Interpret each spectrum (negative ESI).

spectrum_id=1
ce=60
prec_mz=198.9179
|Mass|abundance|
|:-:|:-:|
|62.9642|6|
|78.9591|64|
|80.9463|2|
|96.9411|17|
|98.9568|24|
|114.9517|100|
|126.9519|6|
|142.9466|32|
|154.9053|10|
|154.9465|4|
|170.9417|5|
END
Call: Likely inorganic or metal-containing ion. The spectrum may be mixed. Observed at 3.9 min.

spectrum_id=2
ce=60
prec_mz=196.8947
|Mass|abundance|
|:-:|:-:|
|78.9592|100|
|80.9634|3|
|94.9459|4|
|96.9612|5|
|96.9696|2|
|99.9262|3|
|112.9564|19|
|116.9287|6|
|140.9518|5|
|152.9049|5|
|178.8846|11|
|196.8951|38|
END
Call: Likely inorganic or metal-containing ion. Observed at 3.9 min.

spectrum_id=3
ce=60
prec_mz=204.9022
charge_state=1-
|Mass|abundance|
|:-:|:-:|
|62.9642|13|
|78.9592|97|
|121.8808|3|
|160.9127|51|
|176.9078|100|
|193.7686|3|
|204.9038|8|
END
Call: Likely inorganic or metal-containing ion. Observed at 3.1 min.

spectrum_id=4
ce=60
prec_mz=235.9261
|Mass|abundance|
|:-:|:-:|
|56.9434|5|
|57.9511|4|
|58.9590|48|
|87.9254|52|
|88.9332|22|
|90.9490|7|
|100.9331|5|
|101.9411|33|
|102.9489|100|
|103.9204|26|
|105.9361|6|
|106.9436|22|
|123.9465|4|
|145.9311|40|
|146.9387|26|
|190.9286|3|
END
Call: Likely inorganic or metal-containing ion. Observed at 3.3 min.

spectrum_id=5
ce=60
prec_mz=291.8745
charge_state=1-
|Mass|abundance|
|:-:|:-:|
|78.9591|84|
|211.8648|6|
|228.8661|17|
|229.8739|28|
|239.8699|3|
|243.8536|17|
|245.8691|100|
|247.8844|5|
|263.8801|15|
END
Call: Likely inorganic or metal-containing ion. Observed at 3.2 min.

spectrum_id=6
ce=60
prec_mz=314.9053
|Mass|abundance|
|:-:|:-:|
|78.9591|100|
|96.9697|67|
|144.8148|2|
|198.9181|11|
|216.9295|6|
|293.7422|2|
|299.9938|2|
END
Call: Likely inorganic or metal-containing ion. Observed at 3.1 min.

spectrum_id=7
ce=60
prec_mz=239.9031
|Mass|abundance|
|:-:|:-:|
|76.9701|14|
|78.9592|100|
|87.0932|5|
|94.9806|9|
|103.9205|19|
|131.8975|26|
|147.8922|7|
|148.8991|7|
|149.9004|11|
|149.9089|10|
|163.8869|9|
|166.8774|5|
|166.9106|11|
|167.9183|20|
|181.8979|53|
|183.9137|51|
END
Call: Likely inorganic or metal-containing ion. Observed at 3.8 min.

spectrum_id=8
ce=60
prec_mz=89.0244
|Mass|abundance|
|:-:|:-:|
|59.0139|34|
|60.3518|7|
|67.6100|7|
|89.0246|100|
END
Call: Neutral losses: CH2O to 59.0139. C3H5O3-; most likely C3H6O3 as [M-H]-. No structure assigned. A better scan would help confirm this. Observed at 3.4 min.
Candidates for C3H6O3 [M-H]-, with the chance of each: Dihydroxyacetone, O=C(CO)CO: 31% | 2-methyloxirane-2,3-diol, CC1(O)OC1O: 6% | 3-hydroxypropionic acid, O=C(O)CCO: 5% | none of these: 58%

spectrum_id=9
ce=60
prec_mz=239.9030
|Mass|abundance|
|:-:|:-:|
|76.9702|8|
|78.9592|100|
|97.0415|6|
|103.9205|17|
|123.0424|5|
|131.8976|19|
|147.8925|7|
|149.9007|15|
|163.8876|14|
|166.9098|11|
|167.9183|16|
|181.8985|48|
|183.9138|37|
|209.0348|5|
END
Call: Likely inorganic or metal-containing ion. Observed at 3.4 min.

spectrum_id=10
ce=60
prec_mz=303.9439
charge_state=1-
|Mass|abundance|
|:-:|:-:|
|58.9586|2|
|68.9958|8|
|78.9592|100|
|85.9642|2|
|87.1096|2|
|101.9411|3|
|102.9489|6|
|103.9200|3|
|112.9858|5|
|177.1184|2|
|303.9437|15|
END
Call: Likely inorganic or metal-containing ion. Observed at 3.3 min.

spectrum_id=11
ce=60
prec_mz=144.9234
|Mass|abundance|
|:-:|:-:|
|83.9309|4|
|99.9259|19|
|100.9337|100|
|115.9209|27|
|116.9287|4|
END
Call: Likely inorganic or metal-containing ion. Observed at 3.2 min.

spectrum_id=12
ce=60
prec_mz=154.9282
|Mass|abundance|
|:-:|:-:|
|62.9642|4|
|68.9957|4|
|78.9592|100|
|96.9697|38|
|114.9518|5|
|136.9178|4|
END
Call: Likely inorganic or metal-containing ion. Observed at 3.5 min.

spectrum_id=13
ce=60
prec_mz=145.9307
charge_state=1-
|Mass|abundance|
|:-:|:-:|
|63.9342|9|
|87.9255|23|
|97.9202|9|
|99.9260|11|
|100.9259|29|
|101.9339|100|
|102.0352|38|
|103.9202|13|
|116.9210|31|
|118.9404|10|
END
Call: Likely inorganic or metal-containing ion. Observed at 3.4 min.

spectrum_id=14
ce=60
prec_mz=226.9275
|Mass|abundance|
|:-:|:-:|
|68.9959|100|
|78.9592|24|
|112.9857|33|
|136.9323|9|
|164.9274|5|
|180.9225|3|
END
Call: Likely inorganic or metal-containing ion. The spectrum may be mixed. Observed at 3.4 min.

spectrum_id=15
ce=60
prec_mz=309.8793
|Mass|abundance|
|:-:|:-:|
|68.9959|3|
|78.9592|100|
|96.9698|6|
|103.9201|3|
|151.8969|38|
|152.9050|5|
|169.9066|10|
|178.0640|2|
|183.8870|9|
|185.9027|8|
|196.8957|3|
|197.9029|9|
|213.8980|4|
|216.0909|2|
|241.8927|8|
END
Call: Likely inorganic or metal-containing ion. Observed at 3.1 min.

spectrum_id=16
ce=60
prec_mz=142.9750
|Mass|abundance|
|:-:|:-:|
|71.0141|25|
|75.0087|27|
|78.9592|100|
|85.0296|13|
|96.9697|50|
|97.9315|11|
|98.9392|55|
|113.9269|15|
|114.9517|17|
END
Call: Neutral losses: CH2O2 to 96.9697, CH2O2 + H2O to 78.9592. Ion formula probably CH4O6P-. Much of the strong signal is not assigned to this ion. Observed at 3.9 min.

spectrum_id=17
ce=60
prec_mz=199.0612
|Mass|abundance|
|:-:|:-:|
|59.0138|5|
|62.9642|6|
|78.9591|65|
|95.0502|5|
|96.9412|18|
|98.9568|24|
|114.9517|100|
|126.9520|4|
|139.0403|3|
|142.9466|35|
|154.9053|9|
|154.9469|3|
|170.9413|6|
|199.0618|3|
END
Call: Ion formula C9H11O5-; adduct and structure open. This ion alone may not settle the call. Much of the strong signal is not assigned to this ion. The spectrum may be mixed. Observed at 3.5 min.

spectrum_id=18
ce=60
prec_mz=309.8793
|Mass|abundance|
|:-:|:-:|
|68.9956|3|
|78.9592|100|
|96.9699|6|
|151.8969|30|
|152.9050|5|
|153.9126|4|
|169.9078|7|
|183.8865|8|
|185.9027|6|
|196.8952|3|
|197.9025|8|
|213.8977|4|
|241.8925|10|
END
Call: Likely inorganic or metal-containing ion. Observed at 3.9 min.

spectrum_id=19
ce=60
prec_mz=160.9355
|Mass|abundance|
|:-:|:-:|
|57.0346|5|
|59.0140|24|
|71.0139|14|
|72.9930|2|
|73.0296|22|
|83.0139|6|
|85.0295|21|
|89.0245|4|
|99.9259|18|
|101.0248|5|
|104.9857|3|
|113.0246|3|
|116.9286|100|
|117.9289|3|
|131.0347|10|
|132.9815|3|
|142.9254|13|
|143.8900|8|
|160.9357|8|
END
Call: Likely inorganic or metal-containing ion. The spectrum may be mixed. Observed at 3.2 min.

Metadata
MS platform: Thermo Q Exactive Orbitrap
This injection: method: negative mode; run type: standard; material: salicylic acid, abscisic acid, jasmonic acid, hydroxytyrosol mix; chromatography: Reversed phase; ACQUITY UPLC BEH C18 (100 x 2.1mm,1.7um)
Study: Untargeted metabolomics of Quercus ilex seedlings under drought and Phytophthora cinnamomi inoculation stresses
